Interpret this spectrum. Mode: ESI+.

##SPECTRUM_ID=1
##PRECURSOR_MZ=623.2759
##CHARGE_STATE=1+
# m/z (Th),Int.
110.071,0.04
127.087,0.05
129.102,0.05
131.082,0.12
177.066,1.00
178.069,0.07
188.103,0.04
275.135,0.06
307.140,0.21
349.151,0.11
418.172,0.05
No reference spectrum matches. Formula: undetermined. By mass alone: 131.082 C5H11N2O2+, 129.102 C6H13N2O+. RT 2.1 min.

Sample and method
Sample origin: Variovorax sp. YR750
MS platform: Q Exactive
Sample metadata: strain: Variovorax sp. YR750; method: C18 reverse phase, positive mode, Q Exactive; medium: R2A; material: culture supernatant; extract: methanol-water (1:1)
Project: Populus trees 153 microbial isolates
MassIVE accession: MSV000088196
